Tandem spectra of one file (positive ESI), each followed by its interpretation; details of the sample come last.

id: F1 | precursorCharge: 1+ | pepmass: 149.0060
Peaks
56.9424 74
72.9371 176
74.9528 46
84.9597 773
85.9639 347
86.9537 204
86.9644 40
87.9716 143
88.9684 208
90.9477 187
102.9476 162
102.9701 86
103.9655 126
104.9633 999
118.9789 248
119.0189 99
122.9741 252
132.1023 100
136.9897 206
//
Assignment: Likely inorganic or metal-containing ion. Confidence 0.80. RT = 15.3 min

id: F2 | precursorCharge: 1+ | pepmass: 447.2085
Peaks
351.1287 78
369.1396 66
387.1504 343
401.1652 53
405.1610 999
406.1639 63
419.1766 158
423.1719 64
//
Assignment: Mass differences fit C2H4 to 419.1766, C3H6 to 405.1610. Tentative formulas, best first: C28H32O3P+ (73% of fragment height). RT = 15.3 min

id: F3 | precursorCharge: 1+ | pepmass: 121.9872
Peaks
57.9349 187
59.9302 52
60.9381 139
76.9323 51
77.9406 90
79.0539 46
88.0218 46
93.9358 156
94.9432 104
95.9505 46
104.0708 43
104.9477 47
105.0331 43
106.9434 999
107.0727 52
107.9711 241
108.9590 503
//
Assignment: Likely inorganic or metal-containing ion. Confidence 0.80. RT = 15.3 min

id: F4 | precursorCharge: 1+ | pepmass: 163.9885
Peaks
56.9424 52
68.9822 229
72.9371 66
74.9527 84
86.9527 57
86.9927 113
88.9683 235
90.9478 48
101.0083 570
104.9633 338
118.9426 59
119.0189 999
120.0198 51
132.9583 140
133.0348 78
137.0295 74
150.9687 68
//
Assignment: Likely inorganic or metal-containing ion. Confidence 0.80. RT = 15.3 min

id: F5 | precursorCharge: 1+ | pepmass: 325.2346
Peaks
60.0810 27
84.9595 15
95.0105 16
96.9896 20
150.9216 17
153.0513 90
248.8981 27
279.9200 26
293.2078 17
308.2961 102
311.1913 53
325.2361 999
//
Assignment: Mass differences fit CH4O to 293.2078. RT = 15.3 min

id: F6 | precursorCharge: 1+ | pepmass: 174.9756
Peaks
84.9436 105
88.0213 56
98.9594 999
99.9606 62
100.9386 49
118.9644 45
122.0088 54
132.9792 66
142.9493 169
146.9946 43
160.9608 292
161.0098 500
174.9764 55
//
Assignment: Likely inorganic or metal-containing ion. Confidence 0.80. RT = 15.3 min

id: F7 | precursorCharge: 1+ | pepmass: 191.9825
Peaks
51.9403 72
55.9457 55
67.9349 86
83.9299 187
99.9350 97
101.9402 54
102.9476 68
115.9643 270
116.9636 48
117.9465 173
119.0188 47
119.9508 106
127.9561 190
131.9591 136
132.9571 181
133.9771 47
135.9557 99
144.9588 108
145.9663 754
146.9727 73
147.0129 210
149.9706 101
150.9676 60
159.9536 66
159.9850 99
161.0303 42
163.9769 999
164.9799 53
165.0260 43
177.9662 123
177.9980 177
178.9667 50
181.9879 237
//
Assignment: Likely inorganic or metal-containing ion. Confidence 0.80. RT = 15.3 min

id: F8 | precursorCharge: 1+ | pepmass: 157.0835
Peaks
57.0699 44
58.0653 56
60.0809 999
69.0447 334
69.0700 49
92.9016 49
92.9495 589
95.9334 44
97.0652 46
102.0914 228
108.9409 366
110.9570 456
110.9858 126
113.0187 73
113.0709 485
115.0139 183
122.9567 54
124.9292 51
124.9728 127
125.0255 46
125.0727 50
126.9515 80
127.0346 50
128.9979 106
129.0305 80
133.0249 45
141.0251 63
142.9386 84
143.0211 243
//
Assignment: No annotation. RT = 15.3 min

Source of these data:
Organism or sample type: Mus musculus
Mass spectrometer: Q Exactive HF
Run details: material: pancreatic islets
Study: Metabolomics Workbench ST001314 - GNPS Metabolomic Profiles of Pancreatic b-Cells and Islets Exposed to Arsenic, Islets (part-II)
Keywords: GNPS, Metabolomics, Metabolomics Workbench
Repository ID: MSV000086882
